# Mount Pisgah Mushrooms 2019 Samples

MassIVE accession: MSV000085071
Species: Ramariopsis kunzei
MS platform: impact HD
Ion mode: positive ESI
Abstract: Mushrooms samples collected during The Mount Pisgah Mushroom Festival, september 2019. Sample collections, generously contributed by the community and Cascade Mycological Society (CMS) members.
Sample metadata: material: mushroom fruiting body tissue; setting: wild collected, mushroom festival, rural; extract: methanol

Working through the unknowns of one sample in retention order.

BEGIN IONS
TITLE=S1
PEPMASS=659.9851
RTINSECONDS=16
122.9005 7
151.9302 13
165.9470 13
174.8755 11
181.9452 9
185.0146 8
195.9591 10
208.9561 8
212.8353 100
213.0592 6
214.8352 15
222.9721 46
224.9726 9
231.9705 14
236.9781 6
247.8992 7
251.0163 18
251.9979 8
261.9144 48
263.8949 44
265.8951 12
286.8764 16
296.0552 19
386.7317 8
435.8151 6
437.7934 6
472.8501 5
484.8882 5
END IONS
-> Likely inorganic or metal-containing ion. (p = 0.65)

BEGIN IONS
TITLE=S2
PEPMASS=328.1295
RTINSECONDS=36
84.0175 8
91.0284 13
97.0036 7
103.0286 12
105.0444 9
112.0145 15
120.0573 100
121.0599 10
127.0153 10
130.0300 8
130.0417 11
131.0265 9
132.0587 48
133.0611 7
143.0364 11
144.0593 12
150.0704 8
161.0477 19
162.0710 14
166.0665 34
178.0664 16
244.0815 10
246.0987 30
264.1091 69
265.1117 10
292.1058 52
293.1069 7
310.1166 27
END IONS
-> By mass alone: 105.0444 C6H5N2+, 91.0284 C5H3N2+. Formula: undetermined. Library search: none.

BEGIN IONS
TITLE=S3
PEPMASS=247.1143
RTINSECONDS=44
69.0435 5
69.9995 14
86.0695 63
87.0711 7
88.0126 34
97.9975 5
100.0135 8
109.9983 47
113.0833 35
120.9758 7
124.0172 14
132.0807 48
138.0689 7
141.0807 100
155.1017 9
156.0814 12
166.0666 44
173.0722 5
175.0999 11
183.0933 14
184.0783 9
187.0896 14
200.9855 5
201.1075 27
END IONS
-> Precursor loses CH2O2 to 201.1075. Formula: undetermined. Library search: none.

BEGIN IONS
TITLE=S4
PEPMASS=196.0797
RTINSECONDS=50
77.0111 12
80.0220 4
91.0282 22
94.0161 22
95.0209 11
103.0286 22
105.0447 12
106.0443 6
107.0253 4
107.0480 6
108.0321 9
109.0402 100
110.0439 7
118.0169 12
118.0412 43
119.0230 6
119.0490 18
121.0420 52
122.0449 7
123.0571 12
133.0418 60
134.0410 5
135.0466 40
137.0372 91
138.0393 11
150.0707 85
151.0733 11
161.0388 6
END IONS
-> Formula: undetermined. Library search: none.

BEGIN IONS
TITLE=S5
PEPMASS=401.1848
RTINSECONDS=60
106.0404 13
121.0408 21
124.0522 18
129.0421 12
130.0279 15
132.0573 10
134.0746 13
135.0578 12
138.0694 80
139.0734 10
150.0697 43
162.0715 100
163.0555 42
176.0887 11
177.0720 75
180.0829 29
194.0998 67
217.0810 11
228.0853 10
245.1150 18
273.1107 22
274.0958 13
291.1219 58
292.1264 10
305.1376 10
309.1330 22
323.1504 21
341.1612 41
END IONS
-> Formula: undetermined. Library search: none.

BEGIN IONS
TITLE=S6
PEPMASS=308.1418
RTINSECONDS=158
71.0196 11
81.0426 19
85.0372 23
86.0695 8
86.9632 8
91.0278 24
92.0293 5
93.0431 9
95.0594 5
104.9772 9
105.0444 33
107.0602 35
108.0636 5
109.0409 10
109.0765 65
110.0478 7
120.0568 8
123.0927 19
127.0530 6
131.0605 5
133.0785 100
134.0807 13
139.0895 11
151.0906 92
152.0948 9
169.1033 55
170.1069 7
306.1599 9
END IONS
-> By mass alone: 131.0605 C8H7N2+, 109.0765 C6H9N2+, 107.0602 C6H7N2+, 105.0444 C6H5N2+. Formula: undetermined. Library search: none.

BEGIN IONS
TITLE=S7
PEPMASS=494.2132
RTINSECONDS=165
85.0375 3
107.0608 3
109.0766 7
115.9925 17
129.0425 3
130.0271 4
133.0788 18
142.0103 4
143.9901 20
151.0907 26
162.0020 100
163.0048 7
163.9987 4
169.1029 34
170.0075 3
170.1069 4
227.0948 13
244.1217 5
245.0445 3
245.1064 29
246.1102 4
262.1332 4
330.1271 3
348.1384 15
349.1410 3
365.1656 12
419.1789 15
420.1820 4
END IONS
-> Precursor loses C2H5NO2 to 419.1789. By mass alone: 109.0766 C6H9N2+. Formula: undetermined. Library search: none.

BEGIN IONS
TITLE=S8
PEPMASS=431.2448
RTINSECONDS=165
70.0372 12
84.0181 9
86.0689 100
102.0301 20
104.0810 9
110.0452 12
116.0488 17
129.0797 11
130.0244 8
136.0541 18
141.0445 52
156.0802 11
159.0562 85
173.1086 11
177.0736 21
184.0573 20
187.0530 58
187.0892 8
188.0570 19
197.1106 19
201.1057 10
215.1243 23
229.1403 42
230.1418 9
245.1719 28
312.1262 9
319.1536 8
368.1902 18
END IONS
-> By mass alone: 156.0802 C11H10N+, 141.0445 C9H5N2+, 116.0488 C8H6N+, 104.0810 C3H10N3O+. Formula: undetermined. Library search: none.

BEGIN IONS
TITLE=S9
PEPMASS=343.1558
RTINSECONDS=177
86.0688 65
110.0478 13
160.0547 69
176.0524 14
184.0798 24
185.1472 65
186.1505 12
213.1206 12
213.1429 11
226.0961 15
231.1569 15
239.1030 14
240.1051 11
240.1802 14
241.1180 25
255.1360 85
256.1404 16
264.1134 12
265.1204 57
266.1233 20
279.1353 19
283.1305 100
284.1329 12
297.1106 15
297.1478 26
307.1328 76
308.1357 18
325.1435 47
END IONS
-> Tentative composition C20H23O5+. Some main peaks are unassigned, so the spectrum may be mixed.

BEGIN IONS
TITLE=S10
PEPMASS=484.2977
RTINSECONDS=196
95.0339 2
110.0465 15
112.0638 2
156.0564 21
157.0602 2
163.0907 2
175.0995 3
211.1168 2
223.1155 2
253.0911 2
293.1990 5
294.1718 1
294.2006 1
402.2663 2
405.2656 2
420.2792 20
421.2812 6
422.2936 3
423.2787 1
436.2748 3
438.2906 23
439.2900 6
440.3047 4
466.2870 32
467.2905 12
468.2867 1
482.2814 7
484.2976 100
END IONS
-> Precursor loses H2O to 466.2870, CH2O2 to 438.2906, CH2O2 + H2O to 420.2792. Formula: undetermined. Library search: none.

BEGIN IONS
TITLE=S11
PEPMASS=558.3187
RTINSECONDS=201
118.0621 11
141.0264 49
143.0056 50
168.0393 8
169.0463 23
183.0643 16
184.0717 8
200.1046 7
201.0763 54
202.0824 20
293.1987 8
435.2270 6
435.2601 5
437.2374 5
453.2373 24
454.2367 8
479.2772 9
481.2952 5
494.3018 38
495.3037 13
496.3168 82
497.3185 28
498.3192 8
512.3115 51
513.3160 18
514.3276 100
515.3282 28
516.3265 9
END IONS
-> Precursor loses CO2 to 514.3276, CH2O2 to 512.3115, CH2O2 + H2O to 494.3018. Formula: undetermined. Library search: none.

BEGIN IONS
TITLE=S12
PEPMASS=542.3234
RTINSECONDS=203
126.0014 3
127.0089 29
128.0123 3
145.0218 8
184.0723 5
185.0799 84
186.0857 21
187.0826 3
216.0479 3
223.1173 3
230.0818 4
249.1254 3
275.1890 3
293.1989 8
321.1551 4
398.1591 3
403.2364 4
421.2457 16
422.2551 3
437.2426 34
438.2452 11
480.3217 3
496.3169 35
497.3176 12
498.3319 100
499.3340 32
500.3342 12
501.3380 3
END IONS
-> Precursor loses CO2 to 498.3319, CH2O2 to 496.3169. Formula: undetermined. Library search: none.

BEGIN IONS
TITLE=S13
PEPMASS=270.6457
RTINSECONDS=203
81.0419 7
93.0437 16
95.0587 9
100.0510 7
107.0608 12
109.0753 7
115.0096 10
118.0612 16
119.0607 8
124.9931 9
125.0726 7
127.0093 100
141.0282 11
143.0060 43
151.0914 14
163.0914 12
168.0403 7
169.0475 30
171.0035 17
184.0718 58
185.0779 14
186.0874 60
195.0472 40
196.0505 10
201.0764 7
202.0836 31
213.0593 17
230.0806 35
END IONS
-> Formula: undetermined. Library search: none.

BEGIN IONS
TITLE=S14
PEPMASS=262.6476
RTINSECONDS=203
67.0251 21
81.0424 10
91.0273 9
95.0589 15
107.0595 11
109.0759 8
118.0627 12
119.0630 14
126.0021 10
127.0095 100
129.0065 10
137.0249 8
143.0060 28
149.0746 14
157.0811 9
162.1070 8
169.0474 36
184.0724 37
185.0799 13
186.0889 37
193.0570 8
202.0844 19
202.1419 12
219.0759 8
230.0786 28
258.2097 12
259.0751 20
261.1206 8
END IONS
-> Formula: undetermined. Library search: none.

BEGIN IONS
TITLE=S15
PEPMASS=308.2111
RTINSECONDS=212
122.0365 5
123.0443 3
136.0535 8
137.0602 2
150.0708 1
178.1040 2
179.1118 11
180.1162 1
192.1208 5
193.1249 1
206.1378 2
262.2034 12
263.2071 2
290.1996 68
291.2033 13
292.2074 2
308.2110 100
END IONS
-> Precursor loses H2O to 290.1996. Formula: undetermined. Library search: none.
